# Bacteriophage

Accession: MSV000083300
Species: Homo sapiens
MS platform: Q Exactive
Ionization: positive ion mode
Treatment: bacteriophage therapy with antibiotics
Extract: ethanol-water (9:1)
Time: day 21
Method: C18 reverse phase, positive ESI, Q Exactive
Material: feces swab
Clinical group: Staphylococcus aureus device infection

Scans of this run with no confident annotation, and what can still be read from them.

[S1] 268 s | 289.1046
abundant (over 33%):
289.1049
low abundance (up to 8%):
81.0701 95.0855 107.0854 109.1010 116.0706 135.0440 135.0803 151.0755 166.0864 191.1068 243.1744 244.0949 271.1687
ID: C14H18NaO5+; most likely C14H18O5 as [M+Na]+. No structure assigned.
Peaks: 81.0701 C6H9+; 95.0855 C7H11+ (loss of C7H7NaO5); 107.0854 C8H11+ (loss of C6H7NaO5); 109.1010 C8H13+ (loss of C6H5NaO5); 135.0440 C8H7O2+ (loss of C6H11NaO3); 135.0803 C9H11O+ (loss of C5H7NaO4); 151.0755 C9H11O2+ (loss of C5H7NaO3); 191.1068 C12H15O2+ (loss of C2H3NaO3); 289.1049 C14H18NaO5+ (precursor)

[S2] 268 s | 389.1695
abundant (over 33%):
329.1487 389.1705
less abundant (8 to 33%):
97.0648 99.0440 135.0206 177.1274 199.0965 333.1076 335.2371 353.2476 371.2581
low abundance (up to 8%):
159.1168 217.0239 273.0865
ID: C16H31NaO7P+; most likely C16H31O7P as [M+Na]+. No structure assigned. This scan alone may not settle the call.
Peaks: 97.0648 C6H9O+; 99.0440 C5H7O2+; 159.1168 C12H15+; 177.1274 C12H17O+; 199.0965 C10H15O4+ (loss of C6H16NaO3P); 217.0239 C6H11NaO5P+ (loss of C10H20O2); 273.0865 C10H19NaO5P+ (loss of C6H12O2); 329.1487 C14H27NaO5P+ (loss of C2H4O2); 333.1076 C12H23NaO7P+ (loss of C4H8); 389.1705 C16H31NaO7P+ (precursor)

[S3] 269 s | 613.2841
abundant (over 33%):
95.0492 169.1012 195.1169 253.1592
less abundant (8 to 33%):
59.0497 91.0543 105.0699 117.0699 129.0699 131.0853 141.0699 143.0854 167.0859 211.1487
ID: Formula candidates: C30H45O13+ 0.31. Fragments with one fitting formula: 169.1012 C13H13+, 167.0859 C13H11+, 143.0854 C11H11+, 141.0699 C11H9+, 131.0853 C10H11+, 129.0699 C10H9+, 117.0699 C9H9+, 105.0699 C8H9+, 95.0492 C6H7O+, 91.0543 C7H7+.

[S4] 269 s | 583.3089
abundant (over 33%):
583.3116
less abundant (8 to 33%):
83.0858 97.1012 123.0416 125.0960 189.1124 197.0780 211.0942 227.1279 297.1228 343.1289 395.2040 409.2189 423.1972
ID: Tentative composition C28H48NaO11+.
Peaks: 83.0858 C6H11+; 97.1012 C7H13+; 123.0416 C5H8NaO2+; 125.0960 C8H13O+; 189.1124 C9H17O4+; 197.0780 C8H14NaO4+; 211.0942 C9H16NaO4+; 227.1279 C12H19O4+; 395.2040 C19H32NaO7+ (loss of C9H16O4); 409.2189 C20H34NaO7+ (loss of C8H14O4); 583.3116 C28H48NaO11+ (precursor)

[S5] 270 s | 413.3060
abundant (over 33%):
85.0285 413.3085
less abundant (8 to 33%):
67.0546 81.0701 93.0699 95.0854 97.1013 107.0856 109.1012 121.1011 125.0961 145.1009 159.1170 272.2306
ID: Fragments with one fitting formula: 159.1170 C12H15+, 145.1009 C11H13+, 125.0961 C8H13O+, 121.1011 C9H13+, 109.1012 C8H13+, 107.0856 C8H11+, 97.1013 C7H13+, 95.0854 C7H11+, 93.0699 C7H9+, 85.0285 C4H5O2+, 81.0701 C6H9+, 67.0546 C5H7+.

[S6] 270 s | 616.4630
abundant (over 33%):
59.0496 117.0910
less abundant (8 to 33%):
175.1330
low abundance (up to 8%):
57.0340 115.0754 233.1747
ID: Likely PPG (10), CC(O)COC(C)COC(C)COC(C)COC(C)COC(C)COC(C)COC(C)COC(C)COC(C)CO (C30H62O11, [M+NH4]+). Likely class: Organooxygen compounds.
Peaks: 57.0340 C3H5O+; 59.0496 C3H7O+; 115.0754 C6H11O2+; 117.0910 C6H13O2+; 175.1330 C9H19O3+; 233.1747 C12H25O4+
Candidates for C30H62O11 [M+NH4]+, with the chance of each: PPG (10), CC(O)COC(C)COC(C)COC(C)COC(C)COC(C)COC(C)COC(C)COC(C)COC(C)CO 81%; CC(O)COC(C)COC(C)COC(C)COC(C)COCC(C)OCC(C)OCC(C)OCC(C)OCC(C)O 6%; none of these 13%

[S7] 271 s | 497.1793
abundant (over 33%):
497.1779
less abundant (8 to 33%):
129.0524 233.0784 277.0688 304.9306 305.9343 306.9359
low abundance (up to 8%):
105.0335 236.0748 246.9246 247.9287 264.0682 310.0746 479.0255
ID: Tentative composition C25H30NaO9+. This scan alone may not settle the call.

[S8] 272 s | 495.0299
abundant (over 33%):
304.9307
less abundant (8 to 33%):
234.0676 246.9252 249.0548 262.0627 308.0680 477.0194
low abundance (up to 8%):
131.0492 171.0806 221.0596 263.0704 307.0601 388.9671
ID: Formula candidates: C19H17ClNaO12+ 0.09. Precursor loses H2O to 477.0194.

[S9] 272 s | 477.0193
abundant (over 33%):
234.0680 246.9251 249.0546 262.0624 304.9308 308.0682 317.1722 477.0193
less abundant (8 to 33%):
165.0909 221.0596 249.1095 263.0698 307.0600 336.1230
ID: Unassigned.

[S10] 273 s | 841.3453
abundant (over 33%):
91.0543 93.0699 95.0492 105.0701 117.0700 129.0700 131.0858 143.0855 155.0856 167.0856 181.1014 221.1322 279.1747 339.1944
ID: Fragments with one fitting formula: 155.0856 C12H11+, 143.0855 C11H11+, 131.0858 C10H11+, 129.0700 C10H9+, 117.0700 C9H9+, 105.0701 C8H9+, 95.0492 C6H7O+, 93.0699 C7H9+, 91.0543 C7H7+.

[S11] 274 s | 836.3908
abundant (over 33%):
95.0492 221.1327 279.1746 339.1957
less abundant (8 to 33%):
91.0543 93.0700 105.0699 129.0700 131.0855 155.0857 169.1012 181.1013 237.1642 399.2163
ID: Fragments with one fitting formula: 169.1012 C13H13+, 155.0857 C12H11+, 131.0855 C10H11+, 129.0700 C10H9+, 105.0699 C8H9+, 95.0492 C6H7O+, 93.0700 C7H9+, 91.0543 C7H7+.

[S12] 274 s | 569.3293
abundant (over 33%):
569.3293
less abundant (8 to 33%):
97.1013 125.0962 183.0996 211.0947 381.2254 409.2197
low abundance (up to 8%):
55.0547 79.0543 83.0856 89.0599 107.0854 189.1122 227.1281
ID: Tentative composition C28H50NaO10+.
Peaks: 55.0547 C4H7+; 79.0543 C6H7+; 83.0856 C6H11+; 89.0599 C4H9O2+; 97.1013 C7H13+; 107.0854 C8H11+; 125.0962 C8H13O+; 183.0996 C8H16NaO3+; 189.1122 C9H17O4+; 211.0947 C9H16NaO4+; 227.1281 C12H19O4+; 381.2254 C19H34NaO6+ (loss of C9H16O4); 409.2197 C20H34NaO7+ (loss of C8H16O3); 569.3293 C28H50NaO10+ (precursor)

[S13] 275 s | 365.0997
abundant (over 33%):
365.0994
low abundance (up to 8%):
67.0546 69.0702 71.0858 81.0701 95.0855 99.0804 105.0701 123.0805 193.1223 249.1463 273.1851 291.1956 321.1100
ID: C19H18NaO6+; most likely C19H18O6 as [M+Na]+. No structure assigned.
Peaks: 67.0546 C5H7+; 69.0702 C5H9+; 71.0858 C5H11+; 81.0701 C6H9+; 95.0855 C7H11+; 99.0804 C6H11O+; 105.0701 C8H9+; 123.0805 C8H11O+; 321.1100 C18H18NaO4+ (loss of CO2); 365.0994 C19H18NaO6+ (precursor)

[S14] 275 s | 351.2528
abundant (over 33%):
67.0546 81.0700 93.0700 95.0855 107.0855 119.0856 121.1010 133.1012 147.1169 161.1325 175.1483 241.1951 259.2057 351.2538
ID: Tentatively the lipid MG 18:4 (C21H34O4, [M+H]+).
Peaks: 67.0546 C5H7+; 81.0700 C6H9+; 93.0700 C7H9+; 95.0855 C7H11+; 107.0855 C8H11+; 119.0856 C9H11+; 121.1010 C9H13+; 133.1012 C10H13+; 147.1169 C11H15+; 161.1325 C12H17+ (loss of C9H18O4); 175.1483 C13H19+ (loss of C8H16O4); 241.1951 C18H25+ (loss of C3H10O4); 259.2057 C18H27O+ (loss of C3H8O3); 351.2538 C21H35O4+ (precursor)

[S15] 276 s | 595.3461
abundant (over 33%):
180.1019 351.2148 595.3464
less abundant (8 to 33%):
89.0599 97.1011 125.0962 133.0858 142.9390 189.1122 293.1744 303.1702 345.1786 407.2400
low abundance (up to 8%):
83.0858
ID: Fragments with one fitting formula: 133.0858 C6H13O3+, 125.0962 C8H13O+, 97.1011 C7H13+, 89.0599 C4H9O2+, 83.0858 C6H11+.

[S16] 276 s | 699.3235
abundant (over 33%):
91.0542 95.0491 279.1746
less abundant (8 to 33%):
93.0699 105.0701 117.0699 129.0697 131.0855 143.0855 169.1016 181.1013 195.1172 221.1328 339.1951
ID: Tentative composition C34H51O15+.
Peaks: 91.0542 C7H7+; 93.0699 C7H9+; 95.0491 C6H7O+; 105.0701 C8H9+; 117.0699 C9H9+; 129.0697 C10H9+; 131.0855 C10H11+; 143.0855 C11H11+; 169.1016 C13H13+; 181.1013 C14H13+; 195.1172 C15H15+; 221.1328 C17H17+; 279.1746 C20H23O+; 339.1951 C22H27O3+

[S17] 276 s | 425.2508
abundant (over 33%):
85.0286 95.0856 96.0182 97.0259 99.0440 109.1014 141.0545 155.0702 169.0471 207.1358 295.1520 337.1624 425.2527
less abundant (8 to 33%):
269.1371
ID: Tentative composition C21H38NaO7+.
Peaks: 85.0286 C4H5O2+; 95.0856 C7H11+; 97.0259 C3H6NaO2+; 99.0440 C5H7O2+; 109.1014 C8H13+; 141.0545 C7H9O3+; 155.0702 C8H11O3+; 169.0471 C6H10NaO4+; 207.1358 C11H20NaO2+; 295.1520 C14H24NaO5+ (loss of C7H14O2); 337.1624 C16H26NaO6+ (loss of C5H12O); 425.2527 C21H38NaO7+ (precursor)

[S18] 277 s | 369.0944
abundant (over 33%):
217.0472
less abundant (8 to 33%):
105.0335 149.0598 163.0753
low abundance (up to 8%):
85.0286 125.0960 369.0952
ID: Formula candidates: C13H22O10P+ 0.65; C18H18NaO7+ 0.28. If C13H22O10P+: fragment formulas: 217.0472 C5H14O7P+, 163.0753 C10H11O2+, 149.0598 C9H9O2+, 125.0960 C8H13O+, 105.0335 C7H5O+, 85.0286 C4H5O2+.

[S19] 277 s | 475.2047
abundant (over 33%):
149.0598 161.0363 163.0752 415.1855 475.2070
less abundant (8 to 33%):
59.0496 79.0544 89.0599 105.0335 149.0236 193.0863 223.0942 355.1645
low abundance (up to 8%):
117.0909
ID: Formula candidates: C22H32N2NaO8+ 0.23. Fragments with one fitting formula: 117.0909 C6H13O2+, 89.0599 C4H9O2+, 79.0544 C6H7+, 59.0496 C3H7O+.

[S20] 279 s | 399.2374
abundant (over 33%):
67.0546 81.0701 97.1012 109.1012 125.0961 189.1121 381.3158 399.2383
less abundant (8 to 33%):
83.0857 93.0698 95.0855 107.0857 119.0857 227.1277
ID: The ion is C21H35O7+. This scan alone may not settle the call.
Peaks: 67.0546 C5H7+; 81.0701 C6H9+; 83.0857 C6H11+; 93.0698 C7H9+; 95.0855 C7H11+; 97.1012 C7H13+; 107.0857 C8H11+; 109.1012 C8H13+; 119.0857 C9H11+; 125.0961 C8H13O+; 189.1121 C9H17O4+; 227.1277 C12H19O4+ (loss of C9H16O3); 399.2383 C21H35O7+ (precursor)

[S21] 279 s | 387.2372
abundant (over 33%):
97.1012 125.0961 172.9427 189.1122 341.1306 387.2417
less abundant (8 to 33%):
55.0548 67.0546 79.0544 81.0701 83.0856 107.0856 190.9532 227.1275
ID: The ion is C20H35O7+. This scan alone may not settle the call.
Peaks: 55.0548 C4H7+; 67.0546 C5H7+; 79.0544 C6H7+; 81.0701 C6H9+; 83.0856 C6H11+; 97.1012 C7H13+; 107.0856 C8H11+; 125.0961 C8H13O+; 189.1122 C9H17O4+ (loss of C11H18O3); 227.1275 C12H19O4+ (loss of C8H16O3); 387.2417 C20H35O7+ (precursor)

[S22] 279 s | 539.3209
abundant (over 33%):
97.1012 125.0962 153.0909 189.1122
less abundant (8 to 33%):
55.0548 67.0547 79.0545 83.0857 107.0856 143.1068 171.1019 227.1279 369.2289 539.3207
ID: Tentative composition C29H47O9+. Another ion of the same compound would help confirm this.
Peaks: 55.0548 C4H7+; 67.0547 C5H7+; 79.0545 C6H7+; 83.0857 C6H11+; 97.1012 C7H13+; 107.0856 C8H11+; 125.0962 C8H13O+; 143.1068 C8H15O2+; 153.0909 C9H13O2+; 171.1019 C9H15O3+; 189.1122 C9H17O4+; 227.1279 C12H19O4+; 539.3207 C29H47O9+ (precursor)

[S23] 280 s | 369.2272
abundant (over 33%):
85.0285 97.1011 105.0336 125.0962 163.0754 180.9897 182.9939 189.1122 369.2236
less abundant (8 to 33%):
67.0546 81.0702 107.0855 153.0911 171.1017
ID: Formula candidates: C20H33O6+ 0.56. If C20H33O6+: assigned ions: 189.1122 C9H17O4+, 171.1017 C9H15O3+, 163.0754 C10H11O2+, 153.0911 C9H13O2+, 125.0962 C8H13O+, 107.0855 C8H11+, 105.0336 C7H5O+, 97.1011 C7H13+, 85.0285 C4H5O2+, 81.0702 C6H9+, 67.0546 C5H7+.

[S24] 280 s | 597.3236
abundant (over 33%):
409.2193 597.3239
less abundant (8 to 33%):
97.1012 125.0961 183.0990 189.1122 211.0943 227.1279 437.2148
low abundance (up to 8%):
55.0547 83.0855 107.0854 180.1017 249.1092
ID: Tentative composition C29H50NaO11+.
Peaks: 55.0547 C4H7+; 83.0855 C6H11+; 97.1012 C7H13+; 107.0854 C8H11+; 125.0961 C8H13O+; 183.0990 C8H16NaO3+; 189.1122 C9H17O4+; 211.0943 C9H16NaO4+; 227.1279 C12H19O4+; 249.1092 C12H18NaO4+; 409.2193 C20H34NaO7+ (loss of C9H16O4); 437.2148 C21H34NaO8+ (loss of C8H16O3); 597.3239 C29H50NaO11+ (precursor)

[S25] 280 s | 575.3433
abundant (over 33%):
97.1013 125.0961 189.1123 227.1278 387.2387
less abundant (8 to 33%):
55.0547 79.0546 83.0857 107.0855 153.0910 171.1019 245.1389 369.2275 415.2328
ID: Tentative composition C29H51O11+.
Peaks: 55.0547 C4H7+; 79.0546 C6H7+; 83.0857 C6H11+; 97.1013 C7H13+; 107.0855 C8H11+; 125.0961 C8H13O+; 153.0910 C9H13O2+; 171.1019 C9H15O3+; 189.1123 C9H17O4+; 227.1278 C12H19O4+; 245.1389 C12H21O5+; 369.2275 C20H33O6+; 387.2387 C20H35O7+ (loss of C9H16O4); 415.2328 C21H35O8+ (loss of C8H16O3)

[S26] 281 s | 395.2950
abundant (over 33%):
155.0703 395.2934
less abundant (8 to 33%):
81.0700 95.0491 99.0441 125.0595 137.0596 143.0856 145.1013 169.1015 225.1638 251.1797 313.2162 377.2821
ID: The ion is C27H39O2+. Likely class: Steroids and steroid derivatives. This scan alone may not settle the call.
Peaks: 81.0700 C6H9+; 95.0491 C6H7O+; 99.0441 C5H7O2+; 125.0595 C7H9O2+; 137.0596 C8H9O2+; 143.0856 C11H11+; 145.1013 C11H13+; 169.1015 C13H13+; 225.1638 C17H21+ (loss of C10H18O2); 251.1797 C19H23+ (loss of C8H16O2); 313.2162 C21H29O2+ (loss of C6H10); 395.2934 C27H39O2+ (precursor)

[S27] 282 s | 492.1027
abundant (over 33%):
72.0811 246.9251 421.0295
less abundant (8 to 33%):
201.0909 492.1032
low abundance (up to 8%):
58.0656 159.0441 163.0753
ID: Formula candidates: C20H24NNaO10P+ 0.29. Fragments with one fitting formula: 72.0811 C4H10N+, 58.0656 C3H8N+.

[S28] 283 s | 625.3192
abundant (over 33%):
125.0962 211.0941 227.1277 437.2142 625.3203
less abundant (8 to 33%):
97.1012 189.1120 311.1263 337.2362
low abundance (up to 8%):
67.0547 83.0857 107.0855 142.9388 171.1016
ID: Tentative composition C30H50NaO12+.
Peaks: 67.0547 C5H7+; 83.0857 C6H11+; 97.1012 C7H13+; 107.0855 C8H11+; 125.0962 C8H13O+; 171.1016 C9H15O3+; 189.1120 C9H17O4+; 211.0941 C9H16NaO4+; 227.1277 C12H19O4+; 437.2142 C21H34NaO8+ (loss of C9H16O4); 625.3203 C30H50NaO12+ (precursor)

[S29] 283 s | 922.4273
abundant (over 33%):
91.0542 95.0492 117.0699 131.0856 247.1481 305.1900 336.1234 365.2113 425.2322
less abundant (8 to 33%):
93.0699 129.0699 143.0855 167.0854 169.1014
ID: Fragments with one fitting formula: 169.1014 C13H13+, 143.0855 C11H11+, 131.0856 C10H11+, 129.0699 C10H9+, 117.0699 C9H9+, 95.0492 C6H7O+, 93.0699 C7H9+, 91.0542 C7H7+.
